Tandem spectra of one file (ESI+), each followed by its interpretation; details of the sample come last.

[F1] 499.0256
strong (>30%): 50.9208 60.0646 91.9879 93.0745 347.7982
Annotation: Likely inorganic or metal-containing ion. Confidence 0.65. Retention time: 31.3 min. Energy setting: 55.

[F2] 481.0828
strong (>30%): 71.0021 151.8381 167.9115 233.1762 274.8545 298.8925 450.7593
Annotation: Likely inorganic or metal-containing ion. Confidence 0.65. Retention time: 31.0 min. Energy setting: 55.

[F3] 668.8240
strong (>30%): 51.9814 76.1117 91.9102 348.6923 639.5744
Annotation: Likely inorganic or metal-containing ion. Confidence 0.65. Retention time: 31.9 min. Energy setting: 55.

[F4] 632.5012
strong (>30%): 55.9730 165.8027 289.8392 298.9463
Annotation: Likely inorganic or metal-containing ion. Confidence 0.65. Retention time: 30.6 min. Energy setting: 55.

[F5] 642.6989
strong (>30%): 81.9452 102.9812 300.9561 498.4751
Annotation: Likely inorganic or metal-containing ion. Confidence 0.65. Retention time: 30.2 min. Energy setting: 55.

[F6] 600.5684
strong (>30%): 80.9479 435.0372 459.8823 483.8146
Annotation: Likely inorganic or metal-containing ion. Confidence 0.65. Retention time: 29.5 min. Energy setting: 55.

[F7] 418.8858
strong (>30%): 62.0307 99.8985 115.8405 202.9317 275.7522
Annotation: Likely inorganic or metal-containing ion. Confidence 0.65. Retention time: 30.4 min. Energy setting: 55.

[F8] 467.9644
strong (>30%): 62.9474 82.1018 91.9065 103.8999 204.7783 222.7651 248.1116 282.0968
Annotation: Likely inorganic or metal-containing ion. Confidence 0.65. Retention time: 31.7 min. Energy setting: 55.

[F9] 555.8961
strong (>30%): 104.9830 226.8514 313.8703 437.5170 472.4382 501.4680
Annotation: Likely inorganic or metal-containing ion. Confidence 0.65. Retention time: 30.0 min. Energy setting: 55.

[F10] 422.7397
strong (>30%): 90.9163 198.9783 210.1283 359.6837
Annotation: Likely inorganic or metal-containing ion. Confidence 0.65. Retention time: 30.9 min. Energy setting: 55.

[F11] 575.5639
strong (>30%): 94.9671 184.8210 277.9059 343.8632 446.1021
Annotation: Likely inorganic or metal-containing ion. Confidence 0.65. Retention time: 29.8 min. Energy setting: 55.

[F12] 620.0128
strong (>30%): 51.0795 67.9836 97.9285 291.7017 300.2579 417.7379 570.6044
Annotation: Likely inorganic or metal-containing ion. Confidence 0.65. Retention time: 29.8 min. Energy setting: 55.

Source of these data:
Listed for the study as a whole: Human (Intestinal bacteria), Mouse (Intestinal bacteria), Bacteroides (B.fragilis and B.thetaiotaomicron)
Instrument: Thermo Q-Exactive HF
This injection: material: microbial cells; time: 24 h; method: Fmoc-derivatization-LC-HRMS; treatment: 13C-labelled inulin tracer; sample source: mouse feces
Title: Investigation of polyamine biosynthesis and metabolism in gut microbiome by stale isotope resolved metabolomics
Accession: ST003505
